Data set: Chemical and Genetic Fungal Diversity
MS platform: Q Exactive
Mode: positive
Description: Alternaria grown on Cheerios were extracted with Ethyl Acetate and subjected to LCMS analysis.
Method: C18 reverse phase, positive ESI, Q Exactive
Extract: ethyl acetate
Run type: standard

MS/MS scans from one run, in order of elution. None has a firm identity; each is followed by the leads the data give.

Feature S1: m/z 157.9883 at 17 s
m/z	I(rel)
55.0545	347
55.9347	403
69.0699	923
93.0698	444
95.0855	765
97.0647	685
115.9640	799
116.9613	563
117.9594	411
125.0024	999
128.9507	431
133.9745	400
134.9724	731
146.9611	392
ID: No confident formula. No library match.

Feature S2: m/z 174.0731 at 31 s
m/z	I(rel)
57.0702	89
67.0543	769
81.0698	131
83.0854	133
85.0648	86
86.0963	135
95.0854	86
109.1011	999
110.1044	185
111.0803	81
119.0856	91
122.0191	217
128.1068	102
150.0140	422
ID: No confident formula. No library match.

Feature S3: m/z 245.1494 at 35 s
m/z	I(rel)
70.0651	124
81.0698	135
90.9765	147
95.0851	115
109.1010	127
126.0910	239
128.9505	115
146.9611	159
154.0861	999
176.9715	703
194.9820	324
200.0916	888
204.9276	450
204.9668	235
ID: C11H21N2O4+; most likely C11H20N2O4 as [M+H]+. No structure assigned. Confidence 0.81.
Annotated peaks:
  70.0651 = C4H8N+
  81.0698 = C6H9+
  95.0851 = C7H11+
  109.1010 = C8H13+
  126.0910 = C7H12NO+
  154.0861 = C8H12NO2+ (C3H9NO2 lost)
  200.0916 = C9H14NO4+ (C2H7N lost)

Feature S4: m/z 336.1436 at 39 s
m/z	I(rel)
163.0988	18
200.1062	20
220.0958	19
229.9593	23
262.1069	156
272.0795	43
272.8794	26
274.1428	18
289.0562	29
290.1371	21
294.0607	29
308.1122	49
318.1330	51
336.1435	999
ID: C17H22NO6+; most likely C17H21NO6 as [M+H]+. No structure assigned. Confidence 0.80.
Annotated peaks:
  163.0988 = C10H13NO+•
  200.1062 = C13H14NO+
  220.0958 = C12H14NO3+
  262.1069 = C14H16NO4+ (C3H6O2 lost)
  274.1428 = C16H20NO3+ (CH2O3 lost)
  308.1122 = C15H18NO6+ (C2H4 lost)
  318.1330 = C17H20NO5+ (H2O lost)
  336.1435 = precursor

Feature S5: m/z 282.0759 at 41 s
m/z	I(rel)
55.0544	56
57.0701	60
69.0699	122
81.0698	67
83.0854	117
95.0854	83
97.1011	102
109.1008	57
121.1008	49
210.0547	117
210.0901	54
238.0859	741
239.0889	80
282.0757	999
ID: Ion formula probably C16H12NO4+. Confidence 0.55.
Annotated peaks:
  210.0547 = C13H8NO2+ (C3H4O2 lost)
  238.0859 = C15H12NO2+ (CO2 lost)
  282.0757 = precursor

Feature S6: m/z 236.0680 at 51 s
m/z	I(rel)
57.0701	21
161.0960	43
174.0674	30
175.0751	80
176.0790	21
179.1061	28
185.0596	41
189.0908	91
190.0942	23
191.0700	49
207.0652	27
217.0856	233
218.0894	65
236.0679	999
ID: By mass alone: 57.0701 C4H9+. No confident formula. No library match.

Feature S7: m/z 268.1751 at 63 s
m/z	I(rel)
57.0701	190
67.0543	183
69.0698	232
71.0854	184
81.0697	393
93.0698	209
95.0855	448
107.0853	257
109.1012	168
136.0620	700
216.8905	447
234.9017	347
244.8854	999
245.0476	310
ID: Ion formula probably C11H26NO6+. This ion alone may not settle the call. Much of the strong signal is not assigned to this ion.

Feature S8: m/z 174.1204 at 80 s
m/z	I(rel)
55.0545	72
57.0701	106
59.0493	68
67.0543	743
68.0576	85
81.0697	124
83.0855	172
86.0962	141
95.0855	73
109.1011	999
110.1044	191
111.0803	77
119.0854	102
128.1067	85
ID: No confident formula. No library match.

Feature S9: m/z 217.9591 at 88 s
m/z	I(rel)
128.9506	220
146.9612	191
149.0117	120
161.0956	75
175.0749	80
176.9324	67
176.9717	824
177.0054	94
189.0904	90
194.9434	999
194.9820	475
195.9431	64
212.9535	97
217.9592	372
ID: Reads as inorganic or metal-containing ion. Confidence 0.80.

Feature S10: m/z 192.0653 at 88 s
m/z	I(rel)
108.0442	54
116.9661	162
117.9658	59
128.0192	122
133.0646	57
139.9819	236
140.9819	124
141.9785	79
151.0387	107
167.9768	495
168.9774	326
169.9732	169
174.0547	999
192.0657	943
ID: The ion is C10H10NO3+.

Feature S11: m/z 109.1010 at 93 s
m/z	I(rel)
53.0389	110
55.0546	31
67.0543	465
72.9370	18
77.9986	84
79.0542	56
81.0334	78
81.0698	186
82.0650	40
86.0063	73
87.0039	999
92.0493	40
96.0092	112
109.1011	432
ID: The ion is C8H13+.

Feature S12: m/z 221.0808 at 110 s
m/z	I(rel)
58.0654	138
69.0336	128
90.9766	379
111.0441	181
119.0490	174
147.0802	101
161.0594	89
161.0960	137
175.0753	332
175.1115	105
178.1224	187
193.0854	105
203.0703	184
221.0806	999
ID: The ion is C12H13O4+. Confidence 1.00.
Annotated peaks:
  69.0336 = C4H5O+
  111.0441 = C6H7O2+
  119.0490 = C8H7O+
  147.0802 = C10H11O+ (C2H2O3 lost)
  161.0594 = C10H9O2+ (C2H4O2 lost)
  175.0753 = C11H11O2+ (CH2O2 lost)
  193.0854 = C11H13O3+ (CO lost)
  203.0703 = C12H11O3+ (H2O lost)
  221.0806 = precursor

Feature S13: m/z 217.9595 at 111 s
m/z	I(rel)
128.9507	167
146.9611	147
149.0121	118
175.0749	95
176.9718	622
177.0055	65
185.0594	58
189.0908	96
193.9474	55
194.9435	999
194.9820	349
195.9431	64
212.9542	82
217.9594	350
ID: Reads as inorganic or metal-containing ion. Confidence 0.80.

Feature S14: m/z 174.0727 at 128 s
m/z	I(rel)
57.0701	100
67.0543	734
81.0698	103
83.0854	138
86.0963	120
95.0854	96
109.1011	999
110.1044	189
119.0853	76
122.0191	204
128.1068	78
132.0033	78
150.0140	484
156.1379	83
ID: By mass alone: 109.1011 C8H13+, 95.0854 C7H11+. No confident formula. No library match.

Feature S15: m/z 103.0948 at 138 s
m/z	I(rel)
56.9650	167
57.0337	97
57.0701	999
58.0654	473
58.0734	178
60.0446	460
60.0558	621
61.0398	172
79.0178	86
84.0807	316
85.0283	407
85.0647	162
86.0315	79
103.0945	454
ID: No confident formula. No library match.
